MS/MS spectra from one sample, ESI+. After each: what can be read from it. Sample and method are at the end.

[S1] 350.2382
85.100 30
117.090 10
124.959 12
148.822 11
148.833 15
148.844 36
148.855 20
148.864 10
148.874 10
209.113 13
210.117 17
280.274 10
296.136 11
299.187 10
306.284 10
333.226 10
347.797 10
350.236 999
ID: Tentative composition C19H34NaO4+. What was isolated is the M+1 isotope of that ion. Eluted at 2.1 min. Collision energy 27.

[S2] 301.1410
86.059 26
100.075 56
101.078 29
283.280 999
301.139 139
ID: Composition C16H22NaO4+; not identified further. Another ion of the same compound would help confirm this. Much of the strong signal is not assigned to this ion. Eluted at 2.1 min. Collision energy 27.

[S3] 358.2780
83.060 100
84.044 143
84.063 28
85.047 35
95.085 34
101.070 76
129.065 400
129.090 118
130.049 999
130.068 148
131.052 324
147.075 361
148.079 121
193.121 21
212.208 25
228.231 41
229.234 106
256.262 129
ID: [M+H]+ of C19H36N2O4; a weak lead is Gln-C14:0, CCCCCCCCCCCCCC(=O)NC(CCC(N)=O)C(=O)O or something close to it. What was isolated is the M+1 isotope of that ion. (p = 0.63). Eluted at 1.9 min. Collision energy 27.

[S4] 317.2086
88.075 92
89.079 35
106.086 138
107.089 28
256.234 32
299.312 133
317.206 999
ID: Composition C18H30NaO3+; not identified further. Another ion of the same compound would help confirm this. Eluted at 2.0 min. Collision energy 27.

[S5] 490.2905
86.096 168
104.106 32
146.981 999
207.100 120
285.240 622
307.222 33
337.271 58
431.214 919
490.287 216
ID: Probably LPC 14:0, C22H46NO7P, as [M+Na]+. Another ion of the same compound would help confirm this. (p = 0.82). Eluted at 1.8 min. Collision energy 27.
Assigned peaks: 490.287: precursor; 431.214: C19H37NaO7P+ loss of C3H9N; 337.271: C21H37O3+; 285.240: C17H33O3+; 207.100: C12H15O3+; 146.981: C2H5NaO4P+; 86.096: C5H12N+

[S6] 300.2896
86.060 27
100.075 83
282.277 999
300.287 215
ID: Tentatively the lipid SPB 18:1;O2 (C18H37NO2, [M+H]+). (p = 0.59). Eluted at 1.9 min. Collision energy 27.
Assigned peaks: 300.287: precursor; 282.277: C18H36NO+ loss of H2O; 100.075: C5H10NO+

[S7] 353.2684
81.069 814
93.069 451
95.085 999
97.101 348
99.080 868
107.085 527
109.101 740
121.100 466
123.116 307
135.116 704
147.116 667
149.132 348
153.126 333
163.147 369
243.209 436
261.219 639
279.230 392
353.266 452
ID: C21H37O4+; most likely C21H38O5 as [M+H-H2O]+. No structure assigned. (p = 0.74). Eluted at 2.0 min. Collision energy 27.
Assigned peaks: 353.266: precursor; 279.230: C18H31O2+ loss of C3H6O2; 261.219: C18H29O+ loss of C3H8O3; 243.209: C18H27+; 163.147: C12H19+; 153.126: C10H17O+; 149.132: C11H17+; 147.116: C11H15+; 135.116: C10H15+; 123.116: C9H15+; 121.100: C9H13+; 109.101: C8H13+; 107.085: C8H11+; 99.080: C6H11O+; 97.101: C7H13+; 95.085: C7H11+; 93.069: C7H9+; 81.069: C6H9+

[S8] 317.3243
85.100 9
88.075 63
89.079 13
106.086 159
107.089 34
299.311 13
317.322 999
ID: Composition C19H42NO2+; not identified further. What was isolated is the M+1 isotope of that ion. (p = 0.98). Eluted at 1.9 min. Collision energy 27.

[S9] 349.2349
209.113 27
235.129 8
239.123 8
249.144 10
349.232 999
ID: Tentative composition C19H34NaO4+. (p = 0.71). Eluted at 2.0 min. Collision energy 27.
Assigned peaks: 349.232: precursor; 249.144: C13H22NaO3+; 239.123: C11H20NaO4+; 235.129: C12H20NaO3+; 209.113: C10H18NaO3+

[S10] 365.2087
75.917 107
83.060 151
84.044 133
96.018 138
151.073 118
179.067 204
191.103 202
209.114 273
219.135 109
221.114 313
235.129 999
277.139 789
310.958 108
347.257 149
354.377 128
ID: Composition C19H34KO4+; not identified further. Another ion of the same compound would help confirm this. Eluted at 2.1 min. Collision energy 27.

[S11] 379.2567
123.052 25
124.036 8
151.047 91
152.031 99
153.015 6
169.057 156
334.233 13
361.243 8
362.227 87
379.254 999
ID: [M+Na]+ of C19H36N2O4; a weak lead is Gln-C14:0, CCCCCCCCCCCCCC(=O)NC(CCC(N)=O)C(=O)O or something close to it. (p = 0.66). Eluted at 1.8 min. Collision energy 27.
Candidates for C19H36N2O4 [M+Na]+, with the chance of each: Gln-C14:0, CCCCCCCCCCCCCC(=O)NC(CCC(N)=O)C(=O)O: 0.36; something else: 0.64
Assigned peaks: 379.254: precursor; 362.227: C19H33NNaO4+ loss of NH3; 361.243: C19H34N2NaO3+ loss of H2O; 334.233: C18H33NNaO3+ loss of CH3NO; 169.057: C5H10N2NaO3+; 152.031: C5H7NNaO3+; 151.047: C5H8N2NaO2+; 124.036: C4H7NNaO2+; 123.052: C4H8N2NaO+

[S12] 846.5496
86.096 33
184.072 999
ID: [M+H]+ of C44H80NO12P; a weak lead is CCC=CCC(O)C=CC1OC(O)CC(O)C1CC=CCCCC(=O)OC(COC(=O)CCCCCCCCCCCCCCC)COP(=O)([O-])OCC[N+](C)(C)C or something close to it. (p = 0.66). Eluted at 2.0 min. Collision energy 27.
Assigned peaks: 184.072: C5H15NO4P+

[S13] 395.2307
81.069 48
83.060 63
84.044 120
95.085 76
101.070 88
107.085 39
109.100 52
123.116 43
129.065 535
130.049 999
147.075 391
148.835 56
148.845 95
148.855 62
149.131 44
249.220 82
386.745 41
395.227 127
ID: [M+K]+ of C19H36N2O4; a weak lead is Gln-C14:0, CCCCCCCCCCCCCC(=O)NC(CCC(N)=O)C(=O)O or something close to it. Another ion of the same compound would help confirm this. (p = 0.63). Eluted at 1.9 min. Collision energy 27.
Assigned peaks: 395.227: precursor; 249.220: C17H29O+; 149.131: C11H17+; 147.075: C5H11N2O3+; 130.049: C5H8NO3+; 129.065: C5H9N2O2+; 123.116: C9H15+; 109.100: C8H13+; 101.070: C4H9N2O+; 95.085: C7H11+; 84.044: C4H6NO+; 83.060: C4H7N2+; 81.069: C6H9+

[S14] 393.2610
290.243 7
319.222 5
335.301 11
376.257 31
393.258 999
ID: Tentatively the lipid MG 18:2;O (C21H38O5, [M+Na]+). Another ion of the same compound would help confirm this. (p = 0.58). Eluted at 1.9 min. Collision energy 27.
Assigned peaks: 393.258: precursor; 319.222: C18H32NaO3+ loss of C3H6O2

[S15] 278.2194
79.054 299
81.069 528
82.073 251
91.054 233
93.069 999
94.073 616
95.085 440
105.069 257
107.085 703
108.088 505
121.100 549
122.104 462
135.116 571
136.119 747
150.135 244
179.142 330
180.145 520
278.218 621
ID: Composition C18H29O2+; not identified further. What was isolated is the M+1 isotope of that ion. (p = 0.96). Eluted at 2.1 min. Collision energy 27.

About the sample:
Sample origin: Helicoverpa armigera
Acquired on: Thermo Fusion Tribrid Orbitrap
Method: positive mode
Medium: artificial diet
Time: late response (48 h)
Treatment: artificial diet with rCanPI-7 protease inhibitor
Material: whole larvae
This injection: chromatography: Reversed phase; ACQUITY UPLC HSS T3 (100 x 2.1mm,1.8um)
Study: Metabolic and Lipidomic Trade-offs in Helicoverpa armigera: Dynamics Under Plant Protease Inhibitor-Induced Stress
